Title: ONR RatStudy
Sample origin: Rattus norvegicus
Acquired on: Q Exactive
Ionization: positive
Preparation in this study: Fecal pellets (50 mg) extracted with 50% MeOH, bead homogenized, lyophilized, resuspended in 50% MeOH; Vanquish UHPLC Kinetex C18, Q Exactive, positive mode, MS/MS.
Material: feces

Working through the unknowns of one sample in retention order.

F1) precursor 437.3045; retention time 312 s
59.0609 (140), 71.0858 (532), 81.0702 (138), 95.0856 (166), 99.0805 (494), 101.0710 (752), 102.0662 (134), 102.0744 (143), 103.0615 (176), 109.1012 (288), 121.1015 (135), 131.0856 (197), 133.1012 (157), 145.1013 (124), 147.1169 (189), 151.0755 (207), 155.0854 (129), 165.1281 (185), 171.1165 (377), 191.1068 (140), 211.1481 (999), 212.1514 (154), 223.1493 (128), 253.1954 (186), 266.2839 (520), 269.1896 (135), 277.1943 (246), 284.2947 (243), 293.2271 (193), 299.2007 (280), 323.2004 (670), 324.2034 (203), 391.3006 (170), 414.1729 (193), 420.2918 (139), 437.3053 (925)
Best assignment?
Assigned ions: 323.2004 C22H27O2+, 211.1481 C16H19+. Tentative composition C29H41O3+. Confidence 0.74.

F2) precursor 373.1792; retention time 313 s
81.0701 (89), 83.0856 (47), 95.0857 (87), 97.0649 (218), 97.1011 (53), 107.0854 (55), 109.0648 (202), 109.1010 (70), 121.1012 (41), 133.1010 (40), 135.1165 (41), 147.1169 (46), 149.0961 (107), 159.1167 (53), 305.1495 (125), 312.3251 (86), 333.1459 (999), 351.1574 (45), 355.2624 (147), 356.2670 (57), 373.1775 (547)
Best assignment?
Tentative formulas, best first: C17H29N2O5S+ 0.09. Small ions: 159.1167 C12H15+, 109.1010 C8H13+, 107.0854 C8H11+, 97.1011 C7H13+, 95.0857 C7H11+, 81.0701 C6H9+.

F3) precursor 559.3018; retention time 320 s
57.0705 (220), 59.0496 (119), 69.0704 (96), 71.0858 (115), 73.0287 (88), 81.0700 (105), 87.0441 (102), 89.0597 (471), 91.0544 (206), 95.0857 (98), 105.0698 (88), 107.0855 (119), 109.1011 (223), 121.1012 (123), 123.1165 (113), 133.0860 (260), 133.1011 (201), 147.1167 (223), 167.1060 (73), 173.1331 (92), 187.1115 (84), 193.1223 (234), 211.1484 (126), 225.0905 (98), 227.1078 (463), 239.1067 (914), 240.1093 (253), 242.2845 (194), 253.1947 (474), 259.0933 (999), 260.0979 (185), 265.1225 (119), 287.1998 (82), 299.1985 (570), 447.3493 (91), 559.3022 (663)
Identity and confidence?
Small ions: 147.1167 C11H15+, 133.1011 C10H13+, 121.1012 C9H13+, 109.1011 C8H13+, 91.0544 C7H7+, 89.0597 C4H9O2+, 59.0496 C3H7O+, 57.0705 C4H9+.

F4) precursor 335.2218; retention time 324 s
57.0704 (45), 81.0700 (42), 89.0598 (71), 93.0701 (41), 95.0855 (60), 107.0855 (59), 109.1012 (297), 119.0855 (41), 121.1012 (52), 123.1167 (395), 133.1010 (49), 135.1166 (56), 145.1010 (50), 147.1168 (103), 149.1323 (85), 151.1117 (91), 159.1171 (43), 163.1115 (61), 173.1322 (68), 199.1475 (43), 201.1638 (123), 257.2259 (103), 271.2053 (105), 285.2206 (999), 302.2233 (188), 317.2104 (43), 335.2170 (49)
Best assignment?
Assigned ions: 271.2053 C19H27O+, 201.1638 C15H21+, 123.1167 C9H15+, 109.1012 C8H13+. Likely formula C20H30O4 ([M+H]+, ion C20H31O4+).

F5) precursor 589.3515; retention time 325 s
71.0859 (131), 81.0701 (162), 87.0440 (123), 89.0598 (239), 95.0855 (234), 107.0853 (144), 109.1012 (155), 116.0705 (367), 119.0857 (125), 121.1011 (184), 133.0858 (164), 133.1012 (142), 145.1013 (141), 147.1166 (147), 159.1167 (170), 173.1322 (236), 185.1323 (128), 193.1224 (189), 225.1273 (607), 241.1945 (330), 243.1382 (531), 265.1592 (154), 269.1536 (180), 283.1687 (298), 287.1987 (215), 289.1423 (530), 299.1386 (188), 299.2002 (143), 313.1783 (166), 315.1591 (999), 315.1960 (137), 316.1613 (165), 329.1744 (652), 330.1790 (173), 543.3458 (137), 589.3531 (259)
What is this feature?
Tentative formulas, best first: C29H53N2O8S+ 0.15; C32H49N2O8+ 0.12. Mass differences fit CH2O2 to 543.3458. Small ions: 173.1322 C13H17+, 159.1167 C12H15+, 121.1011 C9H13+, 116.0705 C5H10NO2+, 109.1012 C8H13+, 95.0855 C7H11+, 89.0598 C4H9O2+, 81.0701 C6H9+.

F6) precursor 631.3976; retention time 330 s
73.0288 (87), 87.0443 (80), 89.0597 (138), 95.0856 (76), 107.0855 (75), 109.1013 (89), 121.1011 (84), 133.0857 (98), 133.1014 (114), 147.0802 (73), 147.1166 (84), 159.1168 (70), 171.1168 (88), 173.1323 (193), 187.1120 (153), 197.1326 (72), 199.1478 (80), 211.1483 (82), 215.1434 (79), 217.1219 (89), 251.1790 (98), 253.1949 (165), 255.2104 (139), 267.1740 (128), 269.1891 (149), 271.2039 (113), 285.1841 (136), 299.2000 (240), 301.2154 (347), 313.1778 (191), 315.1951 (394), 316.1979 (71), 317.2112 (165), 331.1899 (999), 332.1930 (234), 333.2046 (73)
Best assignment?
Tentative formulas, best first: C40H55O6+ 0.27. Small ions: 173.1323 C13H17+, 171.1168 C13H15+, 147.1166 C11H15+, 133.1014 C10H13+, 121.1011 C9H13+, 109.1013 C8H13+, 89.0597 C4H9O2+, 73.0288 C3H5O2+.

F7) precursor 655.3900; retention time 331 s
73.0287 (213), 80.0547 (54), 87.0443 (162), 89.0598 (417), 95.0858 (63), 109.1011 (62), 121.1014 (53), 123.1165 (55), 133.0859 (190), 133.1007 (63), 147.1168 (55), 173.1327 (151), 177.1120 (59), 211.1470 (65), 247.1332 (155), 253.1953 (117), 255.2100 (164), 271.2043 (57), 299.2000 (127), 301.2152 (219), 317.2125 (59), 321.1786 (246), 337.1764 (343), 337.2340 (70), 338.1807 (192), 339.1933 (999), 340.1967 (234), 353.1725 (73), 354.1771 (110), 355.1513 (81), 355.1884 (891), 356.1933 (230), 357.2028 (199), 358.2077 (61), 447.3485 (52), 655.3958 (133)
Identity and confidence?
Tentative composition C35H61O7P2+. A better scan would help confirm this.

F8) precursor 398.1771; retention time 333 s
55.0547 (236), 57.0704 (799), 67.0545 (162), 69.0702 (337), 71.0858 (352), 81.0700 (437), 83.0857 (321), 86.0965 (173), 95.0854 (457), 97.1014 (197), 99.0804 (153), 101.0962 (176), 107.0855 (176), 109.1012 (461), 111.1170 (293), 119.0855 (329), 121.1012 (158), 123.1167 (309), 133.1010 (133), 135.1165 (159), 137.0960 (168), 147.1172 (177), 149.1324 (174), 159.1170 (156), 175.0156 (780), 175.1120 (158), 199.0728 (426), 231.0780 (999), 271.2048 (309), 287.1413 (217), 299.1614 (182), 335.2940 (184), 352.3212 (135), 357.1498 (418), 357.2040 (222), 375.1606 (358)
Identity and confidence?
Small ions: 119.0855 C9H11+, 109.1012 C8H13+, 95.0854 C7H11+, 83.0857 C6H11+, 81.0700 C6H9+, 71.0858 C5H11+, 69.0702 C5H9+, 57.0704 C4H9+.
